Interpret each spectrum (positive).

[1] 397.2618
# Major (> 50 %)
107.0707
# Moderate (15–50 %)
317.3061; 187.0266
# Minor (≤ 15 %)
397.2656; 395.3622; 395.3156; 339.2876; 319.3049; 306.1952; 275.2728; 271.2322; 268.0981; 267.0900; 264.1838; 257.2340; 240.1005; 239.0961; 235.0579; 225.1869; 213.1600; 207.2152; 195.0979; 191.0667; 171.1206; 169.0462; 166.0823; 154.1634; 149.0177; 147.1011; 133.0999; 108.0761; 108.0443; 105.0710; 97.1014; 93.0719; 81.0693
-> Tentative composition C19H41O6S+. This scan alone may not settle the call. Retention time: 7.2 min.
Structure candidates for C19H40O6S [M+H]+, most likely first: CCCCCCCCCCCC(CCS(=O)(=O)O)COCCOCCO, p=27%; none of these, p=73%

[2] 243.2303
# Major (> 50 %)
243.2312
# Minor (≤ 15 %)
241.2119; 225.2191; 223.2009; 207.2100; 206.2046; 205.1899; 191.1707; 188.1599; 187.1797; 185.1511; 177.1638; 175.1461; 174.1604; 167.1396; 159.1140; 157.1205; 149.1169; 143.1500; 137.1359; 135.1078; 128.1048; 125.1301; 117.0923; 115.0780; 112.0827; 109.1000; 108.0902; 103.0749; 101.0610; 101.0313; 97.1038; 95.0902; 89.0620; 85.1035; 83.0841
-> Tentative composition C15H31O2+. Retention time: 7.2 min.

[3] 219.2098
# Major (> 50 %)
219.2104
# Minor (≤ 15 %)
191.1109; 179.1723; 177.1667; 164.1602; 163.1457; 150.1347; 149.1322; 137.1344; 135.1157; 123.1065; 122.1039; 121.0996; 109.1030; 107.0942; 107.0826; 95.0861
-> The ion is C16H27+. This scan alone may not settle the call. Retention time: 7.3 min.

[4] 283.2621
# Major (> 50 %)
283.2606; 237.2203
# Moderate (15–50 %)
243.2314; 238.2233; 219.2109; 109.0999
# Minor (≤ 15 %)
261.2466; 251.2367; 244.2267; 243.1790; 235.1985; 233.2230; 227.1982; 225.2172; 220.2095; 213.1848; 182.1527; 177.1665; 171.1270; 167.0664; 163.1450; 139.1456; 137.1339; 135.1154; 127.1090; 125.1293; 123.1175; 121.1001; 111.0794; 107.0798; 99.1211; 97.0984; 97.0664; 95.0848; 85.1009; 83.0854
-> Ion C18H35O2+, likely [M+H]+ of C18H34O2; structure open. Retention time: 7.2 min.

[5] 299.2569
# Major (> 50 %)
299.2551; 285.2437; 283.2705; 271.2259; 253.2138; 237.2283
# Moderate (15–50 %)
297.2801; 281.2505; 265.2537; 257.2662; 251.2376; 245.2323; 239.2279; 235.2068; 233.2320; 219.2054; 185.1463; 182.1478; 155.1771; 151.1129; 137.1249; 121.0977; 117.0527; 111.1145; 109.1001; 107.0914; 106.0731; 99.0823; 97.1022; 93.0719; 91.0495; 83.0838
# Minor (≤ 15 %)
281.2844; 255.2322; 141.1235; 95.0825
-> The ion is C18H35O3+. Some main peaks are unassigned, so the spectrum may be mixed. Retention time: 7.3 min.

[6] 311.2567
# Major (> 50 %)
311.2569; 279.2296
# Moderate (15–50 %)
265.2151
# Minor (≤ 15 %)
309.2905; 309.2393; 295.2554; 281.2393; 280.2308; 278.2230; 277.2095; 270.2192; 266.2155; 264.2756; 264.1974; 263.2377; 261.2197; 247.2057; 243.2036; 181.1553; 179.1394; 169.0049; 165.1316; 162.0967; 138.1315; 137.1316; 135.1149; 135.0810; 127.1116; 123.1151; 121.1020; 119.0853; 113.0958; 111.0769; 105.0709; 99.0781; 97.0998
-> Ion C19H35O3+, likely [M+H]+ of C19H34O3; structure open. Retention time: 7.3 min.

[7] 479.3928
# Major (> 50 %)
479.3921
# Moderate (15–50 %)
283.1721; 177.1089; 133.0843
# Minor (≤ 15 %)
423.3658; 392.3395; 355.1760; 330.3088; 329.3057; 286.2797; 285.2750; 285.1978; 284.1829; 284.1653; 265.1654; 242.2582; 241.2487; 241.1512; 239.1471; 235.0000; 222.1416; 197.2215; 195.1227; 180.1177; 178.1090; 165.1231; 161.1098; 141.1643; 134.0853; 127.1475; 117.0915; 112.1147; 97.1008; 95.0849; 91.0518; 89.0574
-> Tentative composition C26H55O7+. This scan alone may not settle the call. Some main peaks are unassigned, so the spectrum may be mixed. Retention time: 7.4 min.

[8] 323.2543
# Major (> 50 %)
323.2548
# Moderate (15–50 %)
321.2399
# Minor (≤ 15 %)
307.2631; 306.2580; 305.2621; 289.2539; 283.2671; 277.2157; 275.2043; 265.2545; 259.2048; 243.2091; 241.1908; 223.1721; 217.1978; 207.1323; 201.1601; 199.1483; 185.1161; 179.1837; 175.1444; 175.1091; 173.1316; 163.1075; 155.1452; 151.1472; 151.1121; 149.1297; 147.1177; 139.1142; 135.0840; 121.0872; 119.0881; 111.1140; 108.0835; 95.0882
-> The ion is C18H36NaO3+. Another ion of the same compound would help confirm this. Retention time: 7.2 min.

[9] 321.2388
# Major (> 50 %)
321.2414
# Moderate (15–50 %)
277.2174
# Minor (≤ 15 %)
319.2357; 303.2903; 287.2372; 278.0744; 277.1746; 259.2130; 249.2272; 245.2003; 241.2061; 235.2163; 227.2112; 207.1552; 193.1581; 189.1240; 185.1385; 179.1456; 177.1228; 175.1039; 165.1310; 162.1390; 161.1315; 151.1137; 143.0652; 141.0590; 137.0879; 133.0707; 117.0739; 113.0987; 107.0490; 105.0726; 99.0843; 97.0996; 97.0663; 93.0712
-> Tentative composition C20H33O3+. This scan alone may not settle the call. Retention time: 7.3 min.

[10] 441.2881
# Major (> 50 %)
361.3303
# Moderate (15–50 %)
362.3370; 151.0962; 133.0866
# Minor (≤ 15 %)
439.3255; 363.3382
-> [M+H]+ of C21H44O7S; a weak lead is 2-[2-(2-pentadecoxyethoxy)ethoxy]ethyl hydrogen sulfate, CCCCCCCCCCCCCCCOCCOCCOCCOS(=O)(=O)O or something close to it. Retention time: 7.3 min.
Structure candidates for C21H44O7S [M+H]+, most likely first: 2-[2-(2-pentadecoxyethoxy)ethoxy]ethyl hydrogen sulfate, CCCCCCCCCCCCCCCOCCOCCOCCOS(=O)(=O)O, p=62%; none of these, p=38%

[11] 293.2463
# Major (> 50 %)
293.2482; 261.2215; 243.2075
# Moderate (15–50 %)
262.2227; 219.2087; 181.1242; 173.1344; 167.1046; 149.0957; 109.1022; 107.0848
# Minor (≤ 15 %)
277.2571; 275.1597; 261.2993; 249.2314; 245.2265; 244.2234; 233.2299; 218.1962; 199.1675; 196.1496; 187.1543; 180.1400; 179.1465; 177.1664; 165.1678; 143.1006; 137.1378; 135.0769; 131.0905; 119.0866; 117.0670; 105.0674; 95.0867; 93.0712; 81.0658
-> Tentatively the lipid FA 18:3 methyl ester (C19H32O2, [M+H]+). Retention time: 7.1 min.

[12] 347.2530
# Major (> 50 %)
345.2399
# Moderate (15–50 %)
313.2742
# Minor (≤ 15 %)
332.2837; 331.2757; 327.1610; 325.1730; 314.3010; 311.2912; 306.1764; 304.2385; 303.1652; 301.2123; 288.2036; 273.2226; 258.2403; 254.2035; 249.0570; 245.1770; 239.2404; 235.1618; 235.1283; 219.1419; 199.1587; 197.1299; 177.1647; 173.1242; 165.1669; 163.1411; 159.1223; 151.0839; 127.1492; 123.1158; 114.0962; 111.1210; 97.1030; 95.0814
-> Tentative formulas, best first: C17H35N2O5+ (score 0.08, explains 35%). Retention time: 7.2 min.

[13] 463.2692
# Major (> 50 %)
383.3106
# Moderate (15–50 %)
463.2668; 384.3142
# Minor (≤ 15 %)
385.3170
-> [M+Na]+ of C21H44O7S; probably 2-[2-(2-pentadecoxyethoxy)ethoxy]ethyl hydrogen sulfate, CCCCCCCCCCCCCCCOCCOCCOCCOS(=O)(=O)O or a near isomer. Likely class: Organic sulfuric acids and derivatives. Retention time: 7.3 min.
Structure candidates for C21H44O7S [M+Na]+, most likely first: 2-[2-(2-pentadecoxyethoxy)ethoxy]ethyl hydrogen sulfate, CCCCCCCCCCCCCCCOCCOCCOCCOS(=O)(=O)O, p=71%; none of these, p=29%

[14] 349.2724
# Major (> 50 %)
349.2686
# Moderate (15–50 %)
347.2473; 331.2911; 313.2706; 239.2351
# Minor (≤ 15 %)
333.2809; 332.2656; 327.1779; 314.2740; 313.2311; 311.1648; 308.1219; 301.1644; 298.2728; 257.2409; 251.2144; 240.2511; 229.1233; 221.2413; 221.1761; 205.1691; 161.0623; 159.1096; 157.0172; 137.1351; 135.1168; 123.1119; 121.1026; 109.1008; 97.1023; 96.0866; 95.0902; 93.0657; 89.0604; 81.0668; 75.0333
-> Tentative composition C20H38NaO3+. Another ion of the same compound would help confirm this. Retention time: 7.2 min.

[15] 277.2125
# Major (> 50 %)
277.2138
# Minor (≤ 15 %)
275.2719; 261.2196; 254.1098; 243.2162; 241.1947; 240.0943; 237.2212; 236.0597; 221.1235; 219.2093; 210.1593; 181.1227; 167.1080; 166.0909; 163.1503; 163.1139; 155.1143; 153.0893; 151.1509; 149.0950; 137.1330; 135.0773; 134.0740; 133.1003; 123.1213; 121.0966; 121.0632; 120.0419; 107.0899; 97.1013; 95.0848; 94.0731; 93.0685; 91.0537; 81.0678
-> Tentative composition C16H30NaO2+. This scan alone may not settle the call. Retention time: 7.2 min.

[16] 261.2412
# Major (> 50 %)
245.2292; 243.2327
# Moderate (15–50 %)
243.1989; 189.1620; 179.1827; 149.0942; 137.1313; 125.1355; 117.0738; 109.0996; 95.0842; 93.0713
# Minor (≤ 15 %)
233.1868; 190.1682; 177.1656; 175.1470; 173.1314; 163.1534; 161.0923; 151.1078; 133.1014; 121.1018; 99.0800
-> Tentative composition C15H33O3+. This scan alone may not settle the call. Retention time: 7.4 min.

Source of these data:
Organism: Homo sapiens
Mass spectrometer: maXis
Preparation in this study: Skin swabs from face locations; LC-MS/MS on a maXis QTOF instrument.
Run details: treatment: Colgate facial cleanser; material: facial skin swab; time: day 14, 84 hours after use
Dataset: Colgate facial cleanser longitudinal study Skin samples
Keywords: Facial cleanser, skin, temporal
